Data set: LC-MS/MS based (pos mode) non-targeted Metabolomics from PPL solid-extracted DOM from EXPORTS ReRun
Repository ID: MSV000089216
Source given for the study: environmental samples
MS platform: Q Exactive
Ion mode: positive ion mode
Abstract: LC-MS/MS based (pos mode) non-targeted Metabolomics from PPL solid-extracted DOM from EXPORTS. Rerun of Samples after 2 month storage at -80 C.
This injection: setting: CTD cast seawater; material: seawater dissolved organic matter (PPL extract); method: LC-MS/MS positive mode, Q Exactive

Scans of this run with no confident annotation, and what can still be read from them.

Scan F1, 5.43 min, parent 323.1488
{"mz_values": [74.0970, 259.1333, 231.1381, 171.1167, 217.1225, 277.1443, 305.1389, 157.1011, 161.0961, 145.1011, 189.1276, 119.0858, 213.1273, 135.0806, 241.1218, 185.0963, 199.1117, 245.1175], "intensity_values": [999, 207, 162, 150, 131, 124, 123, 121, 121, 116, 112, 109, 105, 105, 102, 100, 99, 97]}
Ion C17H23O6+, likely [M+H]+ of C17H22O6; structure open. (p = 0.93).
Assigned peaks: 119.0858 C9H11+ | 135.0806 C9H11O+ | 145.1011 C11H13+ | 157.1011 C12H13+ | 161.0961 C11H13O+ | 171.1167 C13H15+ | 185.0963 C13H13O+ | 189.1276 C13H17O+ | 199.1117 C14H15O+ | 213.1273 C15H17O+ | 217.1225 C14H17O2+ | 231.1381 C15H19O2+ | 245.1175 C15H17O3+ | 259.1333 C16H19O3+ | 277.1443 C16H21O4+ | 305.1389 C17H21O5+

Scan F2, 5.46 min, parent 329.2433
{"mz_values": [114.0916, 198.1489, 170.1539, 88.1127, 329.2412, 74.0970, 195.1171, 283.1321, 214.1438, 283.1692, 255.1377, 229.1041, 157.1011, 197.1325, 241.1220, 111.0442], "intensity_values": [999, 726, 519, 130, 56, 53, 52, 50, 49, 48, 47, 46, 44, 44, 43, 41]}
Ion C17H33N2O4+, likely [M+H]+ of C17H32N2O4; structure open. (p = 0.81).
Assigned peaks: 74.0970 C4H12N+ | 88.1127 C5H14N+ | 111.0442 C6H7O2+ | 114.0916 C6H12NO+ | 157.1011 C12H13+ | 170.1539 C10H20NO+ | 197.1325 C15H17+ | 198.1489 C11H20NO2+ | 214.1438 C11H20NO3+ | 329.2412 C17H33N2O4+ precursor

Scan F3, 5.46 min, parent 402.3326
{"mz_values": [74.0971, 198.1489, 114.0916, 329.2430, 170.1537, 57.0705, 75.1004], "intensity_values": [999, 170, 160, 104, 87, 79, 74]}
By mass alone: 114.0916 C6H12NO+, 74.0971 C4H12N+. Ranked ion formulas (unconfirmed): C21H44N3O4+ (score 0.17, explains 41%). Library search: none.

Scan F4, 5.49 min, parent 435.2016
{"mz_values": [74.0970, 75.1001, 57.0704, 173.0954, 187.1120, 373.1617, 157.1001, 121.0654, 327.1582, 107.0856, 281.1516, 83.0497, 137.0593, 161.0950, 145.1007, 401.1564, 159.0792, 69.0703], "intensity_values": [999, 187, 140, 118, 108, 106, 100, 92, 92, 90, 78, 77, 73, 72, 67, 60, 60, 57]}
Tentative composition C23H31O8+. A better scan would help confirm this. Much of the strong signal is not assigned to this ion.

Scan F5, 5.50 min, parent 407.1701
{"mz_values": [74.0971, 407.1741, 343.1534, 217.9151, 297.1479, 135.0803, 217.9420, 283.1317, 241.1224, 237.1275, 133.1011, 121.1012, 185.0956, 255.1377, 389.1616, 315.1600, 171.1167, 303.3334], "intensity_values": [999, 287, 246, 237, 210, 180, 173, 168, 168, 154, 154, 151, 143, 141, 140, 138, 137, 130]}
Ion C21H27O8+, likely [M+H]+ of C21H26O8; structure open. (p = 0.75).
Assigned peaks: 121.1012 C9H13+ | 133.1011 C10H13+ | 135.0803 C9H11O+ | 171.1167 C13H15+ | 185.0956 C13H13O+ | 237.1275 C17H17O+ | 241.1224 C16H17O2+ | 255.1377 C17H19O2+ | 315.1600 C19H23O4+ | 389.1616 C21H25O7+ | 407.1741 C21H27O8+ precursor

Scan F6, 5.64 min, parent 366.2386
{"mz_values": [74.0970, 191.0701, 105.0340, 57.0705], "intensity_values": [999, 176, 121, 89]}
Tentative composition C19H32N3O4+. This ion alone may not settle the call. (p = 0.75).
Assigned peaks: 57.0705 C4H9+ | 74.0970 C4H12N+ | 105.0340 C7H5O+ | 191.0701 C11H11O3+

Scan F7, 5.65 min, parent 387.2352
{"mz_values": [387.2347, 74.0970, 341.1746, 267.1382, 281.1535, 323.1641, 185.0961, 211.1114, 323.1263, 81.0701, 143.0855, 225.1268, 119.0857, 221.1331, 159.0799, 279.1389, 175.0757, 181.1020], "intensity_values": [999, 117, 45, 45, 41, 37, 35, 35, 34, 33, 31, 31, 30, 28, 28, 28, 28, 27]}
Ion C18H36NaO7+, likely [M+Na]+ of C18H36O7; structure open. Class: Organooxygen compounds. This ion alone may not settle the call. (p = 0.87).
Assigned peaks: 81.0701 C6H9+ | 119.0857 C9H11+ | 143.0855 C11H11+ | 159.0799 C11H11O+ | 175.0757 C11H11O2+ | 181.1020 C14H13+ | 185.0961 C13H13O+ | 387.2347 C18H36NaO7+ precursor

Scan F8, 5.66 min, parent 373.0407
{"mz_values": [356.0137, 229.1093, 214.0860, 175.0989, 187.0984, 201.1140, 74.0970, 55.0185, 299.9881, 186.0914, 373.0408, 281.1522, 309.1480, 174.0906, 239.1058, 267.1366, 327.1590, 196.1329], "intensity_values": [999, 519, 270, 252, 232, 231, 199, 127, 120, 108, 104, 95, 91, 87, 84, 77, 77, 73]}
By mass alone: 74.0970 C4H12N+. No formula scored well. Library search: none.

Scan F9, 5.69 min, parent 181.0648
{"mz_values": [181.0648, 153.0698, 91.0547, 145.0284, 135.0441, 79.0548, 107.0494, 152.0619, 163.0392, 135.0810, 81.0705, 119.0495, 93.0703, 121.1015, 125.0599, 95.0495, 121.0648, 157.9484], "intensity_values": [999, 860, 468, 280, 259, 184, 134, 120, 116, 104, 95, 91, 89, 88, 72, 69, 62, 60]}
Composition C13H9O+; not identified further.

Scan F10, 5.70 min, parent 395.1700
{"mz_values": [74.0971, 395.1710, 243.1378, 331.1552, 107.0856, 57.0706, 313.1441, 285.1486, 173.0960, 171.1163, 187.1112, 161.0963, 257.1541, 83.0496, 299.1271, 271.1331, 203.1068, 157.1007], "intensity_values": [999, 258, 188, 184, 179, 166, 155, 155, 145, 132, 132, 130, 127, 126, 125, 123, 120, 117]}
Ion C20H27O8+, likely [M+H]+ of C20H26O8; structure open. (p = 0.91).
Assigned peaks: 57.0706 C4H9+ | 83.0496 C5H7O+ | 107.0856 C8H11+ | 157.1007 C12H13+ | 161.0963 C11H13O+ | 171.1163 C13H15+ | 173.0960 C12H13O+ | 203.1068 C13H15O2+ | 243.1378 C16H19O2+ | 257.1541 C17H21O2+ | 271.1331 C17H19O3+ | 285.1486 C18H21O3+ | 313.1441 C19H21O4+ | 331.1552 C19H23O5+ | 395.1710 C20H27O8+ precursor
Candidates for C20H26O8 [M+H]+, with the chance of each: Glaucarubolone, CC1=CC(=O)C(O)C2(C)C1CC1OC(=O)C(O)C3C(C)C(O)C4(O)OCC13C42: 0.10 | CC1COC2C1C13OC4OC(=O)CC45C(C(C)(C)C)C(O)C(OC1=O)C35C2O: 0.04 | CC1COC2C(O)C34C5CC(C(C)(C)C)C36CC(=O)OC6OC4(C(=O)O5)C12O: 0.03 | not listed: 0.83

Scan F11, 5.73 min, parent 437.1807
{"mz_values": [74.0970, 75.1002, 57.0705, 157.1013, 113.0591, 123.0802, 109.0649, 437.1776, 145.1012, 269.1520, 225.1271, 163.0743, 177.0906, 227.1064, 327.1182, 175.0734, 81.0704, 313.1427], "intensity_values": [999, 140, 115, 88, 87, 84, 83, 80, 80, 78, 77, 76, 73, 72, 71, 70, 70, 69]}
Tentative composition C22H29O9+. A better scan would help confirm this. Much of the strong signal is not assigned to this ion.

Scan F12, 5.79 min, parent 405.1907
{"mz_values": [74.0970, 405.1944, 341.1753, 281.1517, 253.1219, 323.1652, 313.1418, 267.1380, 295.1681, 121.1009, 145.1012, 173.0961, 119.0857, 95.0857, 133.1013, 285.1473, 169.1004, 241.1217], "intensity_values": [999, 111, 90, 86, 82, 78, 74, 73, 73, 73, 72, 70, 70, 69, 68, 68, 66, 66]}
Ion C22H29O7+, likely [M+H]+ of C22H28O7; structure open. Much of the strong signal is not assigned to this ion.

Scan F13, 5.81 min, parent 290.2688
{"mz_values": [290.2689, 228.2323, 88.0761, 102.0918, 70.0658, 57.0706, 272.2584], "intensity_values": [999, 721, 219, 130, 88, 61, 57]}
[M+H]+ of C16H35NO3; a weak lead is 2-[decyl-[2-(2-hydroxyethoxy)ethyl]amino]ethanol, CCCCCCCCCCN(CCO)CCOCCO or something close to it. Class: Organonitrogen compounds. (p = 0.69).
Assigned peaks: 57.0706 C4H9+ | 70.0658 C4H8N+ | 88.0761 C4H10NO+ | 102.0918 C5H12NO+ | 228.2323 C14H30NO+ | 272.2584 C16H34NO2+ | 290.2689 C16H36NO3+ precursor
Candidates for C16H35NO3 [M+H]+, with the chance of each: 2-[decyl-[2-(2-hydroxyethoxy)ethyl]amino]ethanol, CCCCCCCCCCN(CCO)CCOCCO: 0.69 | not listed: 0.31

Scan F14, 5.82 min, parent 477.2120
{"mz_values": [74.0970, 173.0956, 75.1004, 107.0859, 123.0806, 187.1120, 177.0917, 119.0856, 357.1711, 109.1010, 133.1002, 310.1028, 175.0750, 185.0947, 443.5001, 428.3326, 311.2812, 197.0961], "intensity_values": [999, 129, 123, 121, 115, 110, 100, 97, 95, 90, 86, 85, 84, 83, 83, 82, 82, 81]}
Tentative composition C25H33O9+. A better scan would help confirm this.

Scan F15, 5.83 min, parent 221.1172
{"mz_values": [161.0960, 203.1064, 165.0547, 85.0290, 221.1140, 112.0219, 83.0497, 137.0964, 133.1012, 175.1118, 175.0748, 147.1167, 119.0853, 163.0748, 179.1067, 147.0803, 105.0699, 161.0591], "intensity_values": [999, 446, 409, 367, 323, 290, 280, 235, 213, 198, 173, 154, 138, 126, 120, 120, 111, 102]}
Ion C13H17O3+, likely [M+H]+ of C13H16O3; structure open. (p = 0.82).
Assigned peaks: 83.0497 C5H7O+ | 85.0290 C4H5O2+ | 105.0699 C8H9+ | 119.0853 C9H11+ | 133.1012 C10H13+ | 137.0964 C9H13O+ | 147.0803 C10H11O+ | 147.1167 C11H15+ | 161.0960 C11H13O+ | 165.0547 C9H9O3+ | 175.1118 C12H15O+ | 179.1067 C11H15O2+ | 203.1064 C13H15O2+
